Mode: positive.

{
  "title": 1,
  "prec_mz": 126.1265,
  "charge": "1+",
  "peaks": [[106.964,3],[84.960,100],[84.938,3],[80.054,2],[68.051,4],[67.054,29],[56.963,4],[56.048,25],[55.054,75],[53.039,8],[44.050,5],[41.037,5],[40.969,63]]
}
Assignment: Tentative composition C8H16N+. Much of the strong signal is not assigned to this ion. Retention time: 3.4 min.

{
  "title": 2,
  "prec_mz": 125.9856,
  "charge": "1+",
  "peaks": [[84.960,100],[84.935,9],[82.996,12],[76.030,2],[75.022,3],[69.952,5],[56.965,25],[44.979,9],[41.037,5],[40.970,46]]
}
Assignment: Reads as inorganic or metal-containing ion. Retention time: 3.8 min.

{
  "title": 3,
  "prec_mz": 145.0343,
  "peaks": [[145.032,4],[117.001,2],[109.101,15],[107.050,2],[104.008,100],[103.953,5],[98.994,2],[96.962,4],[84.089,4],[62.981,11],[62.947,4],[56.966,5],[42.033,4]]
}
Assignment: Reads as inorganic or metal-containing ion. This scan alone may not settle the call. Retention time: 2.7 min.

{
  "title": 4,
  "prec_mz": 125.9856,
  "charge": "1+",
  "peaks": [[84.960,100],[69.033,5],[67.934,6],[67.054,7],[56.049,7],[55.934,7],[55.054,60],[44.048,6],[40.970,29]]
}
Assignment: Reads as inorganic or metal-containing ion. Retention time: 3.4 min.

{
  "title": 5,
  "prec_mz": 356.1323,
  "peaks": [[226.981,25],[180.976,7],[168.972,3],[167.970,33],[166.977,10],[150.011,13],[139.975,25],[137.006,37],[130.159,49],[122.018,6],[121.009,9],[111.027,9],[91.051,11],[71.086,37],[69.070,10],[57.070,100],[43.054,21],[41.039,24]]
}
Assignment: Small ions: 130.159 C8H20N+, 71.086 C5H11+, 69.070 C5H9+, 57.070 C4H9+, 43.054 C3H7+, 41.039 C3H5+. No confident formula. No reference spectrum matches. Retention time: 3.1 min.

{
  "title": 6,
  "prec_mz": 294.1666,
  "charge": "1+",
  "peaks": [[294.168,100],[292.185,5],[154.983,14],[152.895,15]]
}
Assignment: The ion is C14H25NNaO4+. This ion alone may not settle the call. Retention time: 4.1 min.

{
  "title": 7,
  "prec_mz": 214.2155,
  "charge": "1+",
  "peaks": [[156.175,100,"C10H22N+"],[71.085,5,"C5H11+"],[58.065,18,"C3H8N+"],[57.070,7,"C4H9+"],[44.049,16,"C2H6N+"],[43.053,5,"C3H7+"]]
}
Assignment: Likely 4-(octylamino)pentan-2-one, CCCCCCCCNC(C)CC(C)=O (C13H27NO, [M+H]+). Retention time: 3.6 min.
Chance of each structure for C13H27NO [M+H]+: 4-(octylamino)pentan-2-one, CCCCCCCCNC(C)CC(C)=O 0.77; something else 0.23

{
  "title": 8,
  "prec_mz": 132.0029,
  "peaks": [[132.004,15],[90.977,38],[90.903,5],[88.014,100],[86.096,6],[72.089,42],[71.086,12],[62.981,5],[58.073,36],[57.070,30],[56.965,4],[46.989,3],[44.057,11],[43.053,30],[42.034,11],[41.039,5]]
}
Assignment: Likely salt cluster ion: C3H4NO2Na2+. This scan alone may not settle the call. Retention time: 3.2 min.

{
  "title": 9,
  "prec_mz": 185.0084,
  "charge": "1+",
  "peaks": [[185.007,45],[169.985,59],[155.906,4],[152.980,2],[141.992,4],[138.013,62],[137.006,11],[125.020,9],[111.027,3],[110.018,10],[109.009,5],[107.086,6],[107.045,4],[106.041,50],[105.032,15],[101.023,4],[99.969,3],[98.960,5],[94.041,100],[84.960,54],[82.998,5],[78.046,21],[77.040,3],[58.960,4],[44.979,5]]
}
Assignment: Neutral losses: CH4S to 137.006. Tentative formulas, best first: C8H9OS2+ (63% of fragment height). Assuming C8H9OS2+: peaks explained: 137.006 C7H5OS+, 105.032 C7H5O+, 44.979 CHS+. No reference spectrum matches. Retention time: 3.8 min.

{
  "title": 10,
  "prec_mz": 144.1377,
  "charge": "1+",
  "peaks": [[144.139,75,"C8H18NO+ (precursor)"],[133.030,6],[126.131,10],[109.102,66,"C8H13+"],[104.009,54],[103.016,7],[98.960,14],[97.990,19],[94.988,9],[93.999,5],[86.976,7],[84.960,100],[84.080,8,"C5H10N+"],[83.085,30,"C6H11+"],[81.070,14,"C6H9+"],[67.054,22,"C5H7+"],[62.983,17],[59.941,10],[57.069,10,"C4H9+"],[56.049,30,"C3H6N+"],[55.054,16,"C4H7+"],[43.053,14,"C3H7+"],[43.017,82,"C2H3O+"],[42.032,14]]
}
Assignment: Likely formula C8H17NO ([M+H]+, ion C8H18NO+). Retention time: 2.8 min.
Chance of each structure for C8H17NO [M+H]+: Pseudoconhydrine, CCCC1CCC(O)CN1 0.15; 8-aminooctan-2-one, CC(=O)CCCCCCN 0.05; something else 0.80

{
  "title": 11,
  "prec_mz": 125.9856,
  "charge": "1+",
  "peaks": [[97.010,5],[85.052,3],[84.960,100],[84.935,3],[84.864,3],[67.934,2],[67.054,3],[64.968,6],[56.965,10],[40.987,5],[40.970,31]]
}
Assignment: Reads as inorganic or metal-containing ion. Retention time: 3.0 min.

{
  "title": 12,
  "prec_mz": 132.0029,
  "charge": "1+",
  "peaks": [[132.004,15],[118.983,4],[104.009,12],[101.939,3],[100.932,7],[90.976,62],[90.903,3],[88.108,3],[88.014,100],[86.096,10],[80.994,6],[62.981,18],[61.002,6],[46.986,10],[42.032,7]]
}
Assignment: Reads as inorganic or metal-containing ion. This scan alone may not settle the call. Retention time: 3.8 min.

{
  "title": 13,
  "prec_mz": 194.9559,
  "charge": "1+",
  "peaks": [[194.956,4,"C8H3O2S2+ (precursor)"],[166.961,38],[150.966,100],[138.967,46],[122.990,8],[110.990,45],[94.995,26,"C5H3S+"],[92.980,5],[83.060,5],[82.994,69],[75.023,9],[68.979,7],[67.017,5]]
}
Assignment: Likely Tropodithietic Acid, O=C(O)c1c(=O)cccc2ssc12 (C8H4O3S2, [M+H-H2O]+). Retention time: 3.9 min.
Chance of each structure for C8H4O3S2 [M+H-H2O]+: Tropodithietic Acid, O=C(O)c1c(=O)cccc2ssc12 0.78; something else 0.22

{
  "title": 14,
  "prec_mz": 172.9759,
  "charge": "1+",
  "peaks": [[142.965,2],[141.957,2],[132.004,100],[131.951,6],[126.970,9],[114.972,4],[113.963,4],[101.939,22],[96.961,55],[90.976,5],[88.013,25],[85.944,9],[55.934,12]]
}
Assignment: Reads as inorganic or metal-containing ion. Retention time: 3.0 min.

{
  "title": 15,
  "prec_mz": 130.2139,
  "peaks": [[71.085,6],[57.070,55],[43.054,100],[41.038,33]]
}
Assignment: No confident formula. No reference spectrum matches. Retention time: 3.1 min.

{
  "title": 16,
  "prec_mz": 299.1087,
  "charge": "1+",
  "peaks": [[299.110,79,"C12H20NaO7+ (precursor)"],[258.280,4],[219.086,3],[214.063,5],[213.967,3],[213.074,100,"C8H14NaO5+"],[195.063,44,"C8H12NaO4+"],[189.066,9],[177.050,3],[135.079,12,"C7H12NaO+"],[127.036,2],[107.086,9,"C8H11+"],[103.038,5,"C4H7O3+"],[87.043,7,"C4H7O2+"],[85.027,3],[69.033,21,"C4H5O+"],[61.027,5,"C2H5O2+"]]
}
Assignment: [M+Na]+ of C12H20O7; best candidate, uncertain: 3R-[3R-(3R-Hydroxybutyryloxy)-butyryloxy)buteric acid, CC(O)CC(=O)OC(C)CC(=O)OC(C)CC(=O)O. Retention time: 2.9 min.
Chance of each structure for C12H20O7 [M+Na]+: 3R-[3R-(3R-Hydroxybutyryloxy)-butyryloxy)buteric acid, CC(O)CC(=O)OC(C)CC(=O)OC(C)CC(=O)O 0.69; something else 0.31

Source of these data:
Species: Phaeobacter piscinae
MS platform: 6540 Q-TOF LC/MS
Preparation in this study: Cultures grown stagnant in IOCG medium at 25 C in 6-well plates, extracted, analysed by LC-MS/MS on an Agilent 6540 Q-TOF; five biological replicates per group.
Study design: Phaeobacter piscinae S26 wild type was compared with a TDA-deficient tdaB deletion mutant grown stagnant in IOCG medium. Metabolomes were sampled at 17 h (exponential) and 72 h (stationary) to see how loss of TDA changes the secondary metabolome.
Genotype: wild type
Time: 72 h
Strain: S26
Genome: PRJNA266107
Dataset: Phaeobacter and mutant time series 17 and 72 hours
MassIVE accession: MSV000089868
